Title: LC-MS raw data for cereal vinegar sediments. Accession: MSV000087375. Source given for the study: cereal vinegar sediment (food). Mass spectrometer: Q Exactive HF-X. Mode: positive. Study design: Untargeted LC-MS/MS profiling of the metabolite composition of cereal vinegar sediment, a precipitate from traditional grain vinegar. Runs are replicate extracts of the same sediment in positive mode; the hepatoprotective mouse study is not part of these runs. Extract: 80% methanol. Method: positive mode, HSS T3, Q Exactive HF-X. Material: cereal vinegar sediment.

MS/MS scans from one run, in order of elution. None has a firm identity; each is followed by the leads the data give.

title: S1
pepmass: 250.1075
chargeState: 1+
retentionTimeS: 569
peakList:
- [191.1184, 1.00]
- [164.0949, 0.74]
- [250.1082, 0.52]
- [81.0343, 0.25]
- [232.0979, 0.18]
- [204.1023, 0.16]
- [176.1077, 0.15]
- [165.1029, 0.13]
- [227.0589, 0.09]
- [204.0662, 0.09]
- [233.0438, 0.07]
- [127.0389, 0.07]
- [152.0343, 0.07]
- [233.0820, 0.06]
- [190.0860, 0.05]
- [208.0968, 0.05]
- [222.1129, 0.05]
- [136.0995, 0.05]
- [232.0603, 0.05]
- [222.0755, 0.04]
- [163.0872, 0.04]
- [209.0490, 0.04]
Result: Ion formula probably C13H16NO4+. Much of the strong signal is not assigned to this ion.

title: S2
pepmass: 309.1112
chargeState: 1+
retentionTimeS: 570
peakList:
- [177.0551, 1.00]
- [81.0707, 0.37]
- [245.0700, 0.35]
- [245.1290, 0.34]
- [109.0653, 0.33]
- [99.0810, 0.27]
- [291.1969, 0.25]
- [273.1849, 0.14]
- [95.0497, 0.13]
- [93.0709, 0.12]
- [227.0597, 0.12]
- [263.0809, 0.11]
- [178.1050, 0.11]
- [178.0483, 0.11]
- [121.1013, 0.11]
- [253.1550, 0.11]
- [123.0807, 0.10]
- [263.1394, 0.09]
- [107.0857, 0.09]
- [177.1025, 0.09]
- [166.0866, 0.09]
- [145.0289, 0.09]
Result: Fragments with one fitting formula: 123.0807 C8H11O+, 121.1013 C9H13+, 109.0653 C7H9O+, 107.0857 C8H11+, 99.0810 C6H11O+, 95.0497 C6H7O+, 81.0707 C6H9+. No formula scored well. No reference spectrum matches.

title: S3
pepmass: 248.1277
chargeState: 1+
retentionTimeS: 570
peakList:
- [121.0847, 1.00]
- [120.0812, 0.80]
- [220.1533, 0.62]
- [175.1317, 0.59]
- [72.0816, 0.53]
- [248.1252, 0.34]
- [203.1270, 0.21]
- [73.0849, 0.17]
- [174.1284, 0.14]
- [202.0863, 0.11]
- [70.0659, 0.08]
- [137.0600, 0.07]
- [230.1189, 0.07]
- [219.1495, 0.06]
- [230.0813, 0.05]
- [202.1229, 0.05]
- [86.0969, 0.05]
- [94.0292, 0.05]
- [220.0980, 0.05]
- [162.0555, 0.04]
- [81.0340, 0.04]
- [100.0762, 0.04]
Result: C14H18NO3+; most likely C14H17NO3 as [M+H]+. No structure assigned.

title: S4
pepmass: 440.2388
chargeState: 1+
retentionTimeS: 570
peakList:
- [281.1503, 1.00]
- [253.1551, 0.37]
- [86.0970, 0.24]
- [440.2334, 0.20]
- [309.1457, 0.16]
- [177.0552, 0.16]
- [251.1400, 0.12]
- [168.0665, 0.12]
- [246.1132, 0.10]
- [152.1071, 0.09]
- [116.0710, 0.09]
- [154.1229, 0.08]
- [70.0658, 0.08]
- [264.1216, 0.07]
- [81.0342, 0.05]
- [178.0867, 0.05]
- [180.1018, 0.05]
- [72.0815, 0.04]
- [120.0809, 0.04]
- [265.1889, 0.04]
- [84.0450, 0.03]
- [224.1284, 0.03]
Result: Ion formula probably C21H34N3O7+.
Assigned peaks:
- 70.0658 C4H8N+
- 81.0342 C5H5O+
- 86.0970 C5H12N+
- 116.0710 C5H10NO2+
- 152.1071 C9H14NO+
- 154.1229 C9H16NO+
- 168.0665 C8H10NO3+
- 177.0552 C10H9O3+
- 178.0867 C10H12NO2+
- 180.1018 C10H14NO2+
- 246.1132 C14H16NO3+
- 251.1400 C13H19N2O3+
- 253.1551 C13H21N2O3+
- 281.1503 C14H21N2O4+
- 309.1457 C15H21N2O5+

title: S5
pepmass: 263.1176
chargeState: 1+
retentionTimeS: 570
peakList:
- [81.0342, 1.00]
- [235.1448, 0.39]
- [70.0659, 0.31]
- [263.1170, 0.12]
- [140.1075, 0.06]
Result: Fragments with one fitting formula: 140.1075 C8H14NO+, 81.0342 C5H5O+, 70.0659 C4H8N+. No formula scored well. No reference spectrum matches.

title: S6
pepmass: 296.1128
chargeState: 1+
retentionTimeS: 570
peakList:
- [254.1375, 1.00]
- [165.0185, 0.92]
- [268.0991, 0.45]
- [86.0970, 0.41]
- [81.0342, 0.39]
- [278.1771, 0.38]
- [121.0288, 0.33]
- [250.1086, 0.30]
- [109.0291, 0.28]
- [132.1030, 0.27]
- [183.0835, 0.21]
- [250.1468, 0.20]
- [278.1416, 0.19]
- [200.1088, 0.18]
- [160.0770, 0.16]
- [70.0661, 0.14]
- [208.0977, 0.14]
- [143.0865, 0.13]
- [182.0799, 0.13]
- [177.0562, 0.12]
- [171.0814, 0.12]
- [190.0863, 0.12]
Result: Composition C14H18NO6+; not identified further.
Assigned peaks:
- 70.0661 C4H8N+
- 81.0342 C5H5O+
- 86.0970 C5H12N+
- 109.0291 C6H5O2+
- 121.0288 C7H5O2+
- 132.1030 C6H14NO2+
- 143.0865 C11H11+
- 160.0770 C10H10NO+
- 165.0185 C8H5O4+
- 171.0814 C12H11O+
- 177.0562 C10H9O3+
- 190.0863 C11H12NO2+
- 200.1088 C13H14NO+ (CH4O5 lost)
- 208.0977 C11H14NO3+ (C3H4O3 lost)
- 250.1086 C13H16NO4+ (CH2O2 lost)

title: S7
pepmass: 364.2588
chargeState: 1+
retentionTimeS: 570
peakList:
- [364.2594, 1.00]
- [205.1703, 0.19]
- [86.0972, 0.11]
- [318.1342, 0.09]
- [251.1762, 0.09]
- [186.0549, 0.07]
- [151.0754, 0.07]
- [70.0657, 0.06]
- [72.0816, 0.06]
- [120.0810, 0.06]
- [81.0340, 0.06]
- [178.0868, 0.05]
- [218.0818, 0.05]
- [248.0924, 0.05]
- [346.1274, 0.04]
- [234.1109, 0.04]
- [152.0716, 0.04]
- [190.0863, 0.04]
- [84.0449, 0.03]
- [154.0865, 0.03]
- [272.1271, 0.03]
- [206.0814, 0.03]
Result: Fragments with one fitting formula: 154.0865 C8H12NO2+, 152.0716 C8H10NO2+, 120.0810 C8H10N+, 86.0972 C5H12N+, 84.0449 C4H6NO+, 81.0340 C5H5O+, 72.0816 C4H10N+, 70.0657 C4H8N+. No formula scored well. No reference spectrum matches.

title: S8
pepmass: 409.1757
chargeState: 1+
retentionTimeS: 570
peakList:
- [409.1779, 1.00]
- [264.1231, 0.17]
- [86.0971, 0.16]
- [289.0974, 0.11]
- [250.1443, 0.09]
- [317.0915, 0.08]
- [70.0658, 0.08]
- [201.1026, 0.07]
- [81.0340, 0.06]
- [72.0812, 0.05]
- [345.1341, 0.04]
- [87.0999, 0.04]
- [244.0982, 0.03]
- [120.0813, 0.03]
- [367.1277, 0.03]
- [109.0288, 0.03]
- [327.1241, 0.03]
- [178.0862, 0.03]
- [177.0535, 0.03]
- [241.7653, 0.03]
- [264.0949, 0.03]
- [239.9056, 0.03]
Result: Ion formula probably C23H25N2O5+.
Assigned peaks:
- 70.0658 C4H8N+
- 72.0812 C4H10N+
- 81.0340 C5H5O+
- 86.0971 C5H12N+
- 109.0288 C6H5O2+
- 120.0813 C8H10N+
- 178.0862 C10H12NO2+
- 201.1026 C12H13N2O+
- 244.0982 C14H14NO3+
- 250.1443 C14H20NO3+
- 264.0949 C21H12+•
- 289.0974 C18H13N2O2+
- 327.1241 C19H19O5+ (C4H6N2 lost)
- 409.1779 C23H25N2O5+ (precursor)

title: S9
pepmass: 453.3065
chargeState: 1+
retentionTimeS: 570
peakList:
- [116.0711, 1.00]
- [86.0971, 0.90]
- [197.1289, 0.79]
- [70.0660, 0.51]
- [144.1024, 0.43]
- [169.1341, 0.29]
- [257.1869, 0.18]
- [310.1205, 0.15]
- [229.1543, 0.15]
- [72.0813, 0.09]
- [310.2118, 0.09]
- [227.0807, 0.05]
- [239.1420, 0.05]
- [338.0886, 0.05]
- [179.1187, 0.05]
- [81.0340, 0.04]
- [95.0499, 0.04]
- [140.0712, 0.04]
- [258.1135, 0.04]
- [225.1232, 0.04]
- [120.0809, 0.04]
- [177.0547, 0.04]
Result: Ion formula probably C23H41N4O5+.
Assigned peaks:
- 70.0660 C4H8N+
- 72.0813 C4H10N+
- 81.0340 C5H5O+
- 86.0971 C5H12N+
- 95.0499 C6H7O+
- 116.0711 C5H10NO2+
- 144.1024 C7H14NO2+
- 169.1341 C9H17N2O+
- 179.1187 C10H15N2O+
- 197.1289 C10H17N2O2+
- 257.1869 C13H25N2O3+

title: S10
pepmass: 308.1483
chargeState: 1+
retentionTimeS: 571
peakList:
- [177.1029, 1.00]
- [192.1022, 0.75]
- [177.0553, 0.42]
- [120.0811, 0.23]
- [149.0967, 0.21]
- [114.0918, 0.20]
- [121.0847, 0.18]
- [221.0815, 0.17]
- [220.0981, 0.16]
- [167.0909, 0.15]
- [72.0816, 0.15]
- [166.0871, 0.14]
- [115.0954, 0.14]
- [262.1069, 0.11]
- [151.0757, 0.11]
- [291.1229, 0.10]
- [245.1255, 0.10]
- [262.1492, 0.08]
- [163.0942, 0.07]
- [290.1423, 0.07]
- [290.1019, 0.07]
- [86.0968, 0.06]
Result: Precursor loses NH3 to 291.1229, C2H6O to 262.1069. Fragments with one fitting formula: 166.0871 C9H12NO2+, 149.0967 C10H13O+, 120.0811 C8H10N+, 114.0918 C6H12NO+, 86.0968 C5H12N+, 72.0816 C4H10N+. No formula scored well. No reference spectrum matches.

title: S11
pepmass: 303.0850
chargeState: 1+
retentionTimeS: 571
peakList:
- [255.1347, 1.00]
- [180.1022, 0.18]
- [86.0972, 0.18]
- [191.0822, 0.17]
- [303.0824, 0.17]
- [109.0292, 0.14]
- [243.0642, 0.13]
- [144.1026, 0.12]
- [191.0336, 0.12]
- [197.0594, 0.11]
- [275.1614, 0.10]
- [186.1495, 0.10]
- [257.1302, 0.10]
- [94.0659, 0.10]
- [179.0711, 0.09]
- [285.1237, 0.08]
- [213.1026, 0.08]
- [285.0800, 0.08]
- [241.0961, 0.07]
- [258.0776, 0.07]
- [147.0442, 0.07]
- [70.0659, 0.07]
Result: Precursor loses C2H4O2 to 243.0642. Fragments with one fitting formula: 144.1026 C7H14NO2+, 109.0292 C6H5O2+, 94.0659 C6H8N+, 86.0972 C5H12N+, 70.0659 C4H8N+. No formula scored well. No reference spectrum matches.

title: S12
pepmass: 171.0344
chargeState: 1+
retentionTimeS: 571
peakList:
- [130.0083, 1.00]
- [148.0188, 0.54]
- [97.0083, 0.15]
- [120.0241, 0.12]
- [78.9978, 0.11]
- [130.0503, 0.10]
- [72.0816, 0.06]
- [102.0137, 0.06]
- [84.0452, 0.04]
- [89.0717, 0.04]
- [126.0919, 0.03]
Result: No formula scored well. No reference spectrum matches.

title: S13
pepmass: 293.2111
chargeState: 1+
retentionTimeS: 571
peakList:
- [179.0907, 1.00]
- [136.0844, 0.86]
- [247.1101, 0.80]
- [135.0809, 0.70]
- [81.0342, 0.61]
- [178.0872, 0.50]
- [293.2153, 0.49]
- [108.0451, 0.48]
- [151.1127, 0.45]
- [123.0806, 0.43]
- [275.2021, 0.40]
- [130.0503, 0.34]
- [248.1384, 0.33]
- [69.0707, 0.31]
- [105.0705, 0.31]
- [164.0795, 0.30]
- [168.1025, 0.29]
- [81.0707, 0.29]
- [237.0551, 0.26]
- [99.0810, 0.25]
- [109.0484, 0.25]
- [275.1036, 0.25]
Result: Precursor loses H2O to 275.2021. Fragments with one fitting formula: 151.1127 C10H15O+, 135.0809 C9H11O+, 123.0806 C8H11O+, 105.0705 C8H9+, 99.0810 C6H11O+, 81.0707 C6H9+, 81.0342 C5H5O+, 69.0707 C5H9+. No formula scored well. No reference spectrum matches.

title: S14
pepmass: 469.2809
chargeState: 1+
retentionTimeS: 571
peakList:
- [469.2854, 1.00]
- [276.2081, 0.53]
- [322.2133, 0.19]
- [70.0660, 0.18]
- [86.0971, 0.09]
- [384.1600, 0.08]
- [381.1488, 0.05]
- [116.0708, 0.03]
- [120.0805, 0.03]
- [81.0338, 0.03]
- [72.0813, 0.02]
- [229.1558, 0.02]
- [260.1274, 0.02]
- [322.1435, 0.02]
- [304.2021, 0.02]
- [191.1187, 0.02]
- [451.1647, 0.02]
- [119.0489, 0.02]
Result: Fragments with one fitting formula: 116.0708 C5H10NO2+, 86.0971 C5H12N+, 81.0338 C5H5O+. No formula scored well. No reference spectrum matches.

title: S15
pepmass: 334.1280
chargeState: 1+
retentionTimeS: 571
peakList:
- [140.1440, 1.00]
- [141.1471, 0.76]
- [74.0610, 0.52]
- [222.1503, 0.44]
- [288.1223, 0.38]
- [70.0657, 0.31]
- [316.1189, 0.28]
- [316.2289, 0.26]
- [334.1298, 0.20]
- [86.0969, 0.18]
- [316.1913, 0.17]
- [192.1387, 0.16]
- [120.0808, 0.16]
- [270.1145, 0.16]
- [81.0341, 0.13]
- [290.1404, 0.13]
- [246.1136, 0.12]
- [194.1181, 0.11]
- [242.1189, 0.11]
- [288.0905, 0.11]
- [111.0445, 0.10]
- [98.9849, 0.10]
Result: Ion formula probably C17H20NO6+.

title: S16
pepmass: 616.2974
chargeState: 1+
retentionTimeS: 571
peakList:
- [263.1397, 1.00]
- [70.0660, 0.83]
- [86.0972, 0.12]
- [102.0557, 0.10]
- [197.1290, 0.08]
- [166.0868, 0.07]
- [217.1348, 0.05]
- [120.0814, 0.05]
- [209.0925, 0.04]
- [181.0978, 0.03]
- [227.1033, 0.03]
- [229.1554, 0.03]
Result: Ion formula probably C30H42N5O9+.
Assigned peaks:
- 70.0660 C4H8N+
- 86.0972 C5H12N+
- 102.0557 C4H8NO2+
- 120.0814 C8H10N+
- 166.0868 C9H12NO2+
- 197.1290 C10H17N2O2+
- 217.1348 C13H17N2O+
- 263.1397 C14H19N2O3+

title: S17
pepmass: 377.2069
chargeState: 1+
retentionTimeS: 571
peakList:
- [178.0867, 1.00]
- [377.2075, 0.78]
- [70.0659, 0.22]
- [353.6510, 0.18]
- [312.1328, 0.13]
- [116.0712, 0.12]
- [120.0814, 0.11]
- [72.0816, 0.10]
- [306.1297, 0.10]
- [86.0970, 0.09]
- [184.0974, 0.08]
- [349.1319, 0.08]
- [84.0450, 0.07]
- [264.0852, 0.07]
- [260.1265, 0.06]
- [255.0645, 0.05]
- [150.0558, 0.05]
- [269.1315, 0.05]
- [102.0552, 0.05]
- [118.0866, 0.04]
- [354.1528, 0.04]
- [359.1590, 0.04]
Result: Fragments with one fitting formula: 120.0814 C8H10N+, 116.0712 C5H10NO2+, 86.0970 C5H12N+, 84.0450 C4H6NO+, 72.0816 C4H10N+, 70.0659 C4H8N+. Candidate ion formulas, none certain: C20H29N2O5+, score 0.39. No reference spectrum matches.

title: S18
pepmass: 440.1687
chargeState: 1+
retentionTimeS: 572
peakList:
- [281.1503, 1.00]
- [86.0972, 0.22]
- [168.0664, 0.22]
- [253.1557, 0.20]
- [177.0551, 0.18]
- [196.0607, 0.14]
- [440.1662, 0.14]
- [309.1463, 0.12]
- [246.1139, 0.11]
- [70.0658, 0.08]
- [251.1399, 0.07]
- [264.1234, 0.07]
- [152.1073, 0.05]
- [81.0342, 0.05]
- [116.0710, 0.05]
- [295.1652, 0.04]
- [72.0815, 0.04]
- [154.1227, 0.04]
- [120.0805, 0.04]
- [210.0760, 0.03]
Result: Fragments with one fitting formula: 168.0664 C8H10NO3+, 152.1073 C9H14NO+, 86.0972 C5H12N+, 70.0658 C4H8N+. No formula scored well. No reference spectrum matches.

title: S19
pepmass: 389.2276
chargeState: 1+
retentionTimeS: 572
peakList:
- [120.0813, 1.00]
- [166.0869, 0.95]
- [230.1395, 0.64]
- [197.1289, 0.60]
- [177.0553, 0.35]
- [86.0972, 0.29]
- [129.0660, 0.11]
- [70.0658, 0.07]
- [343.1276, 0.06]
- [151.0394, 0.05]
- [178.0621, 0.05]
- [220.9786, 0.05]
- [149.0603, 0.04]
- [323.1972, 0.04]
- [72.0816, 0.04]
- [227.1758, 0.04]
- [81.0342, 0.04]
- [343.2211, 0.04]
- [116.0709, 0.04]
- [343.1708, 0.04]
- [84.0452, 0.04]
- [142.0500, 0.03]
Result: C18H33N2O7+; most likely C18H32N2O7 as [M+H]+. No structure assigned. Likely class: Carboxylic acids and derivatives. A better scan would help confirm this.
Assigned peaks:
- 70.0658 C4H8N+
- 72.0816 C4H10N+
- 81.0342 C5H5O+
- 86.0972 C5H12N+
- 116.0709 C5H10NO2+
- 120.0813 C8H10N+
- 129.0660 C5H9N2O2+
- 149.0603 C9H9O2+
- 151.0394 C8H7O3+
- 166.0869 C9H12NO2+
- 177.0553 C10H9O3+
- 197.1289 C10H17N2O2+
- 227.1758 C12H23N2O2+
- 230.1395 C11H20NO4+
- 323.1972 C17H27N2O4+ (CH6O3 lost)

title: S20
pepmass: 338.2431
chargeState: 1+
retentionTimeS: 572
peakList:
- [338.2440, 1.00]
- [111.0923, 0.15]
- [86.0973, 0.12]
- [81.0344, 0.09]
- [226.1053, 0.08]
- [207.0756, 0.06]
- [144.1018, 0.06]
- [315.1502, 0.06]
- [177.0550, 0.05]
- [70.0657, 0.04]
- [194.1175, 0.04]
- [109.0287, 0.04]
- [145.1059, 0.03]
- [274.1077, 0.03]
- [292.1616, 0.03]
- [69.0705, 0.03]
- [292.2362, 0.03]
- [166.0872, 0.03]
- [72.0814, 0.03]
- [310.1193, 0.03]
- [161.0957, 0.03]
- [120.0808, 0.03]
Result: Ion formula probably C18H32N3O3+.
Assigned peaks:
- 69.0705 C5H9+
- 70.0657 C4H8N+
- 72.0814 C4H10N+
- 81.0344 C5H5O+
- 86.0973 C5H12N+
- 109.0287 C6H5O2+
- 111.0923 C6H11N2+
- 120.0808 C8H10N+
- 144.1018 C7H14NO2+
- 161.0957 C9H11N3+•
- 166.0872 C9H12NO2+
- 177.0550 C10H9O3+
- 194.1175 C11H16NO2+
- 338.2440 C18H32N3O3+ (precursor)

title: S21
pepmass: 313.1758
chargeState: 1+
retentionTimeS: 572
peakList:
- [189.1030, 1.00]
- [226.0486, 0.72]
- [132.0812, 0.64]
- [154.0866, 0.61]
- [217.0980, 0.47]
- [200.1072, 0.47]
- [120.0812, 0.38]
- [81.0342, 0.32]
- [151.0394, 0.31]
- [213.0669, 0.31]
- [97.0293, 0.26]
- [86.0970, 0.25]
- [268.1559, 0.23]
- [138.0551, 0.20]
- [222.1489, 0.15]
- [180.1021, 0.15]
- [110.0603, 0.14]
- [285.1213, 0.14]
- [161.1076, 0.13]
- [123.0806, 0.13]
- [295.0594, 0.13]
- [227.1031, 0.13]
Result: Precursor loses CH3NO to 268.1559. Fragments with one fitting formula: 161.1076 C10H13N2+, 154.0866 C8H12NO2+, 138.0551 C7H8NO2+, 132.0812 C9H10N+, 123.0806 C8H11O+, 120.0812 C8H10N+, 110.0603 C6H8NO+, 97.0293 C5H5O2+, 86.0970 C5H12N+, 81.0342 C5H5O+. No formula scored well. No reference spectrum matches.

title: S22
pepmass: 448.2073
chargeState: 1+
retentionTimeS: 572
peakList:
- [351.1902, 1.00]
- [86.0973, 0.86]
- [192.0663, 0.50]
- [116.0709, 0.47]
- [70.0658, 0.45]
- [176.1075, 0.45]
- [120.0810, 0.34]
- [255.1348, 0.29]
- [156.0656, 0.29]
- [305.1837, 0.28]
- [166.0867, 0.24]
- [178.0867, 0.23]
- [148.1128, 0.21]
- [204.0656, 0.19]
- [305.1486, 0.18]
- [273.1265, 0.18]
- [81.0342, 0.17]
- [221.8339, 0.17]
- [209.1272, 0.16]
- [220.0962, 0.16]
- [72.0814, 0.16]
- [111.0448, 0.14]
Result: Fragments with one fitting formula: 148.1128 C10H14N+, 120.0810 C8H10N+, 116.0709 C5H10NO2+, 111.0448 C6H7O2+, 86.0973 C5H12N+, 81.0342 C5H5O+, 72.0814 C4H10N+, 70.0658 C4H8N+. No formula scored well. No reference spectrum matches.
